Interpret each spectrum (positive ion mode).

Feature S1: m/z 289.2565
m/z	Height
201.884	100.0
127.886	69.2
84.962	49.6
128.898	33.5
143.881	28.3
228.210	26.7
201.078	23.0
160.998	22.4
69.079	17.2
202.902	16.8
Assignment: Tentative composition C16H34NO3+. What was isolated is the M+1 isotope of that ion. Retention time: 1660 s.

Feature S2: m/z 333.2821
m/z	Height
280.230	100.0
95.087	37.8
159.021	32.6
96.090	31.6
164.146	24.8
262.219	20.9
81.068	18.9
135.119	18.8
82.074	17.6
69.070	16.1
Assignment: Small ions: 95.087 C7H11+, 69.070 C5H9+. Retention time: 1627 s.

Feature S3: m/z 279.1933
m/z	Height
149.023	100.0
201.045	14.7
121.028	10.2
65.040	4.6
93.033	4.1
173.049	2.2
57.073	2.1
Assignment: Candidate ion formulas, none certain: C17H27O3+ (67% of fragment height). Retention time: 1624 s.

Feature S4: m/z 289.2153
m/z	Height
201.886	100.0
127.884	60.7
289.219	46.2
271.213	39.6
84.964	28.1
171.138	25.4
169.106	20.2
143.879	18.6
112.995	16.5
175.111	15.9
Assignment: Tentative composition C19H29O2+. Much of the strong signal is not assigned to this ion. Retention time: 1645 s.

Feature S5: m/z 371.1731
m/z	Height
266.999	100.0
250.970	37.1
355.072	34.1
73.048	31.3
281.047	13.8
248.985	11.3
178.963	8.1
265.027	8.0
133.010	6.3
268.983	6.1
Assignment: Likely siloxane background ion. (p = 0.95). Retention time: 1630 s.

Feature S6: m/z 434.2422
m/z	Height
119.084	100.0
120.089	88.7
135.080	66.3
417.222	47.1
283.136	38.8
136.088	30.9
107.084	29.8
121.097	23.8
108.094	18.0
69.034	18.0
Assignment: Small ions: 121.097 C4H13N2O2+. Retention time: 1627 s.

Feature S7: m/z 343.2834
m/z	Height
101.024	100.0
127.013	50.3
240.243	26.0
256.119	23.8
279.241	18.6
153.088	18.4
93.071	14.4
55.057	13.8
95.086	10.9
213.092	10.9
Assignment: Tentative composition C20H39O4+. Retention time: 1647 s.

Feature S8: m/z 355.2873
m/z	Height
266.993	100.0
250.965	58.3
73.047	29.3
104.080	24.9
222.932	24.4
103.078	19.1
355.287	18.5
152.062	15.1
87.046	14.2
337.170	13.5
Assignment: Ion formula C17H40NO6+; adduct and structure open. What was isolated is the M+1 isotope of that ion. Retention time: 1668 s.

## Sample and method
Source given for the study: vinegar
Instrument: Agilent 5977B,  TripleTOF5600
Material: commercial vinegar
Dataset: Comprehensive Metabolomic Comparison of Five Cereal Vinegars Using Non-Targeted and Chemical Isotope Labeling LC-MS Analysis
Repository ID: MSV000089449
